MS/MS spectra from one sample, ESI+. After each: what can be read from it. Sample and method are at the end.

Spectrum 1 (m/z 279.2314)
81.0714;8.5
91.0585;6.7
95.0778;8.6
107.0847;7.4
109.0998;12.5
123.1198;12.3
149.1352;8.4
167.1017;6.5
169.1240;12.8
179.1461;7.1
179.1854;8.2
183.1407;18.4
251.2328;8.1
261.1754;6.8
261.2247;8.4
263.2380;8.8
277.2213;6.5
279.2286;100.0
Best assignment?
Best ion formula, uncertain: C18H31O2+. It comes off at 6.4 min.

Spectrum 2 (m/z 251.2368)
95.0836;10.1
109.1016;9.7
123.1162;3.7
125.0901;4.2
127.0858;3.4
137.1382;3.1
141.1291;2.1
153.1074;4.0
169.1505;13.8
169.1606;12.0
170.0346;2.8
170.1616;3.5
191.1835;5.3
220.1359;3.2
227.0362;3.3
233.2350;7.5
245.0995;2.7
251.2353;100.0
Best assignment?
The ion is C17H31O+. A better scan would help confirm this. It comes off at 6.4 min.

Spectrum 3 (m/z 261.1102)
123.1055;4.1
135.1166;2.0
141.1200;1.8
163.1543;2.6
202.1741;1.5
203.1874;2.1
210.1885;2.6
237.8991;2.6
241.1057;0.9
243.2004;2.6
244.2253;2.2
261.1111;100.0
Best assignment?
The ion is C13H18NaO4+. Another ion of the same compound would help confirm this. It comes off at 6.4 min.

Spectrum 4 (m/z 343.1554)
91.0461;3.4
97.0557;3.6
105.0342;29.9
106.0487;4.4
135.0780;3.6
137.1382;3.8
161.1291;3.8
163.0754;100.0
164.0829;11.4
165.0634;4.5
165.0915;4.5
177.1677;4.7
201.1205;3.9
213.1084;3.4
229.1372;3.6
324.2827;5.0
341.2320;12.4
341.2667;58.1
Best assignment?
[M+H]+ of C20H22O5; best candidate, uncertain: Di(propylene glycol) dibenzoate, CC(COCC(C)OC(=O)c1ccccc1)OC(=O)c1ccccc1. It comes off at 6.4 min.
Peak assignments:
105.0342 C7H5O+
163.0754 C10H11O2+
165.0915 C10H13O2+
Candidates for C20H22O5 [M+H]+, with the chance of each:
Di(propylene glycol) dibenzoate, CC(COCC(C)OC(=O)c1ccccc1)OC(=O)c1ccccc1 58%
2-(2-benzoyloxypropoxy)propyl benzoate, CC(COC(=O)c1ccccc1)OCC(C)OC(=O)c1ccccc1 8%
3-(3-benzoyloxypropoxy)propyl benzoate, O=C(OCCCOCCCOC(=O)c1ccccc1)c1ccccc1 6%
something else 28%

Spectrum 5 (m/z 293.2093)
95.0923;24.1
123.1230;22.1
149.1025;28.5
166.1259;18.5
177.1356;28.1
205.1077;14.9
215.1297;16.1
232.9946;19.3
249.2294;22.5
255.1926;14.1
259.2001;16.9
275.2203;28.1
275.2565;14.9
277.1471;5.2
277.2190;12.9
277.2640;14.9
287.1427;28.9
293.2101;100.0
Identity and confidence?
Best ion formula, uncertain: C18H29O3+. A better scan would help confirm this. Some main peaks are unassigned, so the spectrum may be mixed. It comes off at 6.4 min.

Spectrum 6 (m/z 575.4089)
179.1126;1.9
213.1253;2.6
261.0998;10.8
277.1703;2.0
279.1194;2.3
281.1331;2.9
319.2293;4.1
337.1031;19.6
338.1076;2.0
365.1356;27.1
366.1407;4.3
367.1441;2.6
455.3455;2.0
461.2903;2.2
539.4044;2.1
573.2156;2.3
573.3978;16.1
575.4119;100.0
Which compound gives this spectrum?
Best ion formula, uncertain: C29H60NaO9+. Another ion of the same compound would help confirm this. It comes off at 6.5 min.

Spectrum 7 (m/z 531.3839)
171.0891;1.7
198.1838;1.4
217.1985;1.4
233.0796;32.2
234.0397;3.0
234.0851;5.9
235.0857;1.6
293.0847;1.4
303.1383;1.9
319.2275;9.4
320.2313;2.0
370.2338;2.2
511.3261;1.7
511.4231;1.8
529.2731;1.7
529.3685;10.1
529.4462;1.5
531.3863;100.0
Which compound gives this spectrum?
Best ion formula, uncertain: C27H56NaO8+. Another ion of the same compound would help confirm this. It comes off at 6.5 min.

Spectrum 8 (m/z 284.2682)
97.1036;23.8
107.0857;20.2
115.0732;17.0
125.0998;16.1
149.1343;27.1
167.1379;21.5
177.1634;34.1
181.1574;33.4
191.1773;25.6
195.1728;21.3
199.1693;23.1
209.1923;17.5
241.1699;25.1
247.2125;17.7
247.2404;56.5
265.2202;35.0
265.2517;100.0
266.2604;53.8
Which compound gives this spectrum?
Best ion formula, uncertain: C18H35O2+. What was isolated is the M+1 isotope of that ion. It comes off at 6.5 min.

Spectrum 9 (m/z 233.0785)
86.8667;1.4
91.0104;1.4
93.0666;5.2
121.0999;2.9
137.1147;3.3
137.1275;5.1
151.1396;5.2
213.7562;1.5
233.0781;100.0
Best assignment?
Best ion formula, uncertain: C11H14NaO4+. Another ion of the same compound would help confirm this. It comes off at 6.5 min.

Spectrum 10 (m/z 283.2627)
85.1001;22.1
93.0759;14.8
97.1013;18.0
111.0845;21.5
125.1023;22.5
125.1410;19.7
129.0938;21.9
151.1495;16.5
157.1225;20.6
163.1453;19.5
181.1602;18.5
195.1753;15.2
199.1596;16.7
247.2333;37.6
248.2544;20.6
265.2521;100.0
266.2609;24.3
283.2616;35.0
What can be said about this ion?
The ion is C18H35O2+. Some main peaks are unassigned, so the spectrum may be mixed. It comes off at 6.5 min.

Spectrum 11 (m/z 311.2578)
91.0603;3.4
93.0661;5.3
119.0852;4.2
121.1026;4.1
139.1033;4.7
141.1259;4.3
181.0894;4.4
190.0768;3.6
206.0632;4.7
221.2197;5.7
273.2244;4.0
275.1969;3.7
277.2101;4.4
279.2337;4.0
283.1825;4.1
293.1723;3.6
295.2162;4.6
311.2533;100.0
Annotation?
Mass differences fit CH4O to 279.2337. Small ions: 121.1026 C9H13+. It comes off at 6.6 min.

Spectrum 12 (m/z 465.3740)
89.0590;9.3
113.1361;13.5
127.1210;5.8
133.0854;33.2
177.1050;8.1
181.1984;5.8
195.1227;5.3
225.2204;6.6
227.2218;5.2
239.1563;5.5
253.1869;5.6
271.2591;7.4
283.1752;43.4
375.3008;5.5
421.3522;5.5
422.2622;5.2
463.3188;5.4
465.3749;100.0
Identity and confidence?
Best ion formula, uncertain: C25H53O7+. A better scan would help confirm this. It comes off at 6.6 min.

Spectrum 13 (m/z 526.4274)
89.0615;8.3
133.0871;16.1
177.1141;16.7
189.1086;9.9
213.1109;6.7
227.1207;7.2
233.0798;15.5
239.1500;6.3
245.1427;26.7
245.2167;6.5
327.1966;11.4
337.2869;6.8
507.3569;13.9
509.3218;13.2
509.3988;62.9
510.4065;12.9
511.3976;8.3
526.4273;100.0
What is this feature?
Best ion formula, uncertain: C27H60NO8+. A better scan would help confirm this. It comes off at 6.6 min.

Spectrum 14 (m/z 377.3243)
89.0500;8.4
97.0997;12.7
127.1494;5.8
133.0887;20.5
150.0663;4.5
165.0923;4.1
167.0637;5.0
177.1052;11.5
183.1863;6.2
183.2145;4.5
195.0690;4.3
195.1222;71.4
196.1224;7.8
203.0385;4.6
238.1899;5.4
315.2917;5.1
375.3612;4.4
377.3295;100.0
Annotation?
C21H45O5+; most likely C21H44O5 as [M+H]+. No structure assigned. Likely class: Organooxygen compounds. It comes off at 6.6 min.
Peak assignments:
97.0997 C7H13+
127.1494 C9H19+
195.1222 C8H19O5+
315.2917 C19H39O3+
377.3295 C21H45O5+ (precursor)
Candidates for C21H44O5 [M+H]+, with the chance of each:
2-[2-[2-(2-tridecoxyethoxy)ethoxy]ethoxy]ethanol, CCCCCCCCCCCCCOCCOCCOCCOCCO 30%
2-[2-[2-(2-tridecan-6-yloxyethoxy)ethoxy]ethoxy]ethanol, CCCCCCCC(CCCCC)OCCOCCOCCOCCO 5%
2-[2-[2-(2-tridecan-7-yloxyethoxy)ethoxy]ethoxy]ethanol, CCCCCCC(CCCCCC)OCCOCCOCCOCCO 4%
2-[2-[2-(2-tridecan-5-yloxyethoxy)ethoxy]ethoxy]ethanol, CCCCCCCCC(CCCC)OCCOCCOCCOCCO 4%
something else 57%

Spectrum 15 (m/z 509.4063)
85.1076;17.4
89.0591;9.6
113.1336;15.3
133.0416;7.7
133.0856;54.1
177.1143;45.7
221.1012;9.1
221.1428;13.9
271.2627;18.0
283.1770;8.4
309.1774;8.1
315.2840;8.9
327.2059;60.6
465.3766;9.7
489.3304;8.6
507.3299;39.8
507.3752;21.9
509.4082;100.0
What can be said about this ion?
Best ion formula, uncertain: C27H57O8+. A better scan would help confirm this. It comes off at 6.6 min.

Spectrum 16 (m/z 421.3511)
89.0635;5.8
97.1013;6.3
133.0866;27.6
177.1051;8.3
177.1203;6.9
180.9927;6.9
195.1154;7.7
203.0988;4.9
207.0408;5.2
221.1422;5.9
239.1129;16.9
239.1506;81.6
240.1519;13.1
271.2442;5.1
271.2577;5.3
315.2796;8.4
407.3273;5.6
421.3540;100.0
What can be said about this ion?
Best ion formula, uncertain: C23H49O6+. It comes off at 6.6 min.
Peak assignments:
97.1013 C7H13+
239.1506 C10H23O6+
421.3540 C23H49O6+ (precursor)
Candidates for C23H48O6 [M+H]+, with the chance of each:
CC(C)CC(C)CCCC(C)CCOCCOCCOCCOCCOCCO 14%
CCC(CCCCCCOCCOCCOCCOCCOCCO)CC(C)C 6%
CCCCCCCCCC(CCC)OCCOCCOCCOCCOCCO 5%
2-[2-[2-[2-(2-tridecoxyethoxy)ethoxy]ethoxy]ethoxy]ethanol, CCCCCCCCCCCCCOCCOCCOCCOCCOCCO 3%
CCCCCCCCOCCOCCOCCOCCOCCOCCCCC 3%
something else 69%

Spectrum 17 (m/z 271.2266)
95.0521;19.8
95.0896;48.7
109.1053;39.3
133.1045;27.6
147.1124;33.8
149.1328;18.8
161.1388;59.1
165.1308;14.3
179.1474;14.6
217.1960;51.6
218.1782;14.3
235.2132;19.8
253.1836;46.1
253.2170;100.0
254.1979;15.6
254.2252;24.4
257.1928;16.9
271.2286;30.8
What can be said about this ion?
C16H31O3+; most likely C16H30O3 as [M+H]+. No structure assigned. Some main peaks are unassigned, so the spectrum may be mixed. It comes off at 6.6 min.

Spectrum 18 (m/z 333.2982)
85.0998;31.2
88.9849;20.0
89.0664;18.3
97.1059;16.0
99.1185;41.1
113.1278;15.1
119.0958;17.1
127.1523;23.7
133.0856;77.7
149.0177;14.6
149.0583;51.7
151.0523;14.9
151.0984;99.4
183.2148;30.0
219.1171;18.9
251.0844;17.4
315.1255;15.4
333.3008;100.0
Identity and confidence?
C19H41O4+; most likely C19H40O4 as [M+H]+. No structure assigned. Some main peaks are unassigned, so the spectrum may be mixed. It comes off at 6.6 min.

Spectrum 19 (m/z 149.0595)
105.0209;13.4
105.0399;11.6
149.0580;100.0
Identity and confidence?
The ion is C9H9O2+. A better scan would help confirm this. It comes off at 6.7 min.

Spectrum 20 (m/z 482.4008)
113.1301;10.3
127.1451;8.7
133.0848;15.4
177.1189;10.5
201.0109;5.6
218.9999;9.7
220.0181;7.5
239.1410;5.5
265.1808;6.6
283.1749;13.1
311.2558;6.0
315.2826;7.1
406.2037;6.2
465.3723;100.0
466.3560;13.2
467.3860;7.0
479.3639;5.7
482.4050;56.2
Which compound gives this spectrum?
Best ion formula, uncertain: C25H56NO7+. A better scan would help confirm this. It comes off at 6.7 min.

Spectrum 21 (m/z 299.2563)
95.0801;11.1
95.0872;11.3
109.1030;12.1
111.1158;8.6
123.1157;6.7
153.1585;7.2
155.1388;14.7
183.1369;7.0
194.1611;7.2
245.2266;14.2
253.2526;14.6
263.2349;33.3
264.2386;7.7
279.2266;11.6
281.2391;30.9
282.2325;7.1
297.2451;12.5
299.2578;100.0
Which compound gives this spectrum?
Best ion formula, uncertain: C18H35O3+. It comes off at 6.7 min.

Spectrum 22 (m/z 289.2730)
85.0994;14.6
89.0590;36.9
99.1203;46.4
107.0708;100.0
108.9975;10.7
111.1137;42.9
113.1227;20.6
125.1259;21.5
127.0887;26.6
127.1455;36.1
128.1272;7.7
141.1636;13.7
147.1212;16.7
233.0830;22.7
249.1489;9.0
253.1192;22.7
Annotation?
Small ions: 141.1636 C10H21+, 89.0590 C4H9O2+, 85.0994 C6H13+. Commonly read as 89.0590 (polyethylene glycol unit), though other structures fit. It comes off at 6.7 min.

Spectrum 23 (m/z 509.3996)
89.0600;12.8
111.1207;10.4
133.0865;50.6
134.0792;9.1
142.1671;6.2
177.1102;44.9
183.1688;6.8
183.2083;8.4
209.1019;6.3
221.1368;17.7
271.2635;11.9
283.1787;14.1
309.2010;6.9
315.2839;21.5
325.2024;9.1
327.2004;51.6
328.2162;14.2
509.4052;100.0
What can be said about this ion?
C27H57O8+; most likely C27H56O8 as [M+H]+. No structure assigned. A better scan would help confirm this. It comes off at 6.7 min.
Peak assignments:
209.1019 C8H17O6+
271.2635 C17H35O2+
327.2004 C14H31O8+
509.4052 C27H57O8+ (precursor)
Candidates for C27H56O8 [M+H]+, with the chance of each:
CCCCCCCCCCCCCOCCOCCOCCOCCOCCOCCOCCO 22%
CC(C)CCCCCCCCCCOCCOCCOCCOCCOCCOCCOCCO 9%
something else 69%

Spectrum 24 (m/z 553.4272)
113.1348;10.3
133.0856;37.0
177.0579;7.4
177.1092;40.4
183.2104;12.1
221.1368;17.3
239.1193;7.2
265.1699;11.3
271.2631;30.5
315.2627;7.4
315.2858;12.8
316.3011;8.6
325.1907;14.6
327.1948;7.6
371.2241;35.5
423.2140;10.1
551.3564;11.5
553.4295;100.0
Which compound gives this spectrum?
Best ion formula, uncertain: C29H61O9+. A better scan would help confirm this. It comes off at 6.7 min.

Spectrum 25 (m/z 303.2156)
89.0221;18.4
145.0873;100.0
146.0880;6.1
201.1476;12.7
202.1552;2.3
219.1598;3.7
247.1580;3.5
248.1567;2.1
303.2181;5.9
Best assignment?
[M+H]+ of C16H30O5, probably dibutyl 2-butoxybutanedioate, CCCCOC(=O)CC(OCCCC)C(=O)OCCCC. It comes off at 6.7 min.
Peak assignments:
89.0221 C3H5O3+
145.0873 C7H13O3+
201.1476 C11H21O3+
303.2181 C16H31O5+ (precursor)
Candidates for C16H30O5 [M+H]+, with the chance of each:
dibutyl 2-butoxybutanedioate, CCCCOC(=O)CC(OCCCC)C(=O)OCCCC 71%
bis(2-methylpropyl) 2-(2-methylpropoxy)butanedioate, CC(C)COC(=O)CC(OCC(C)C)C(=O)OCC(C)C 3%
something else 26%

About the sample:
Source given for the study: environmental samples
Acquired on: maXis
Study design: Soil swabs were collected near human cadavers placed outdoors at three facilities across four seasons to follow metabolite changes during decomposition. Blank swabs and solvent blanks were included.
Run details: method: reverse phase C18, positive ESI, maXis II; material: soil swab near human cadaver; setting: semi-arid steppe facility; treatment: cadaver decomposition
Project: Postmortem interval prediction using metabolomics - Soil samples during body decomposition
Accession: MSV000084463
